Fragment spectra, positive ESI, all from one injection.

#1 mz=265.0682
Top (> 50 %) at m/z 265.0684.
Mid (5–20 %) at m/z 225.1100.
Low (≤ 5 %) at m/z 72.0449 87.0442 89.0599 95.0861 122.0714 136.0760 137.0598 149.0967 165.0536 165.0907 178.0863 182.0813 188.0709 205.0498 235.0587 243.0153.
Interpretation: Ion formula probably C11H14NaO6+. This scan alone may not settle the call. It comes off at 1.4 min.

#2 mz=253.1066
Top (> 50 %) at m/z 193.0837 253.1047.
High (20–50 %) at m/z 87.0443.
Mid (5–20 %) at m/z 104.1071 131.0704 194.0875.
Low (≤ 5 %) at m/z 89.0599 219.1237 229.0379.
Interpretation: Ion formula probably C11H18NaO5+. Confidence 0.51. It comes off at 1.3 min.
Peak formulas, by exact mass: 253.1047 C11H18NaO5+ precursor; 193.0837 C9H14NaO3+ loss of C2H4O2; 131.0704 C6H11O3+ loss of C5H7NaO2; 87.0443 C4H7O2+ loss of C7H11NaO3

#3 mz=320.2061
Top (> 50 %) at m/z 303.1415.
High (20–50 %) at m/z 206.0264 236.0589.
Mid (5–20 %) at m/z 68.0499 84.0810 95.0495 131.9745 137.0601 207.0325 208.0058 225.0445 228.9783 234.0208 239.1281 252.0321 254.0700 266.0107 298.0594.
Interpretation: Ion formula probably C15H30NO6+. This scan alone may not settle the call. Much of the strong signal is not assigned to this ion. It comes off at 1.3 min.

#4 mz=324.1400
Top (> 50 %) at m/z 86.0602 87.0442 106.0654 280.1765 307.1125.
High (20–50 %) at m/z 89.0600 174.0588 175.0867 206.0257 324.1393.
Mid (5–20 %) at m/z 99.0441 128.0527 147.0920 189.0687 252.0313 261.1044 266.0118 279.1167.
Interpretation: Losses from the precursor: NH3 to 307.1125. Low-mass fragments fit 147.0920 C9H11N2+, 106.0654 C7H8N+, 89.0600 C4H9O2+, 87.0442 C4H7O2+, 86.0602 C4H8NO+. It comes off at 1.4 min.

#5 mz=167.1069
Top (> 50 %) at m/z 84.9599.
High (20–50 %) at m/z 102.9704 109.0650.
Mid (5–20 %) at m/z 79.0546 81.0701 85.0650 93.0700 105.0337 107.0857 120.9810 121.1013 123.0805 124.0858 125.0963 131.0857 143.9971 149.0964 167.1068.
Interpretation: C10H15O2+; most likely C10H14O2 as [M+H]+. No structure assigned. Much of the strong signal is not assigned to this ion. It comes off at 1.4 min.

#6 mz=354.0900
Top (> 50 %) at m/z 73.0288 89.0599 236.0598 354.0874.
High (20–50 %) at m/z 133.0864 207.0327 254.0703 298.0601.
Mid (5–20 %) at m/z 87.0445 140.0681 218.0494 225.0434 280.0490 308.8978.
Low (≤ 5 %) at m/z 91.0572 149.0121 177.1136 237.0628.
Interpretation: Low-mass fragments fit 89.0599 C4H9O2+, 87.0445 C4H7O2+, 73.0288 C3H5O2+. It comes off at 1.4 min.

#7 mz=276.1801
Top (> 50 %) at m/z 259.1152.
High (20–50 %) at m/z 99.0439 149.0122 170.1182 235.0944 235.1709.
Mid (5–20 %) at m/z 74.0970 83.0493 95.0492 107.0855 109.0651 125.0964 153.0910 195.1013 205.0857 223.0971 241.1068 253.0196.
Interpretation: The ion is C13H26NO5+. This scan alone may not settle the call. Much of the strong signal is not assigned to this ion. It comes off at 1.4 min.

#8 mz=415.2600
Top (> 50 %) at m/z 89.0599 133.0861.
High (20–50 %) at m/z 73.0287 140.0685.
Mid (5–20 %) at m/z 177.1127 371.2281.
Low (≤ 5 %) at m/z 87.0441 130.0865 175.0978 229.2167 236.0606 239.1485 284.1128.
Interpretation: Low-mass fragments fit 89.0599 C4H9O2+, 73.0287 C3H5O2+. It comes off at 1.3 min.

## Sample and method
Source: Homo sapiens
Instrument: Q Exactive
Study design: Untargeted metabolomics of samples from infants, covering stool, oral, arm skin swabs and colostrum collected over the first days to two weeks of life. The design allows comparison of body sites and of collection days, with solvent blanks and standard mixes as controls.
Time: day 2
Material: feces
Method: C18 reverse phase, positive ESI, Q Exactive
Extract: ethanol-water (9:1)
Accession: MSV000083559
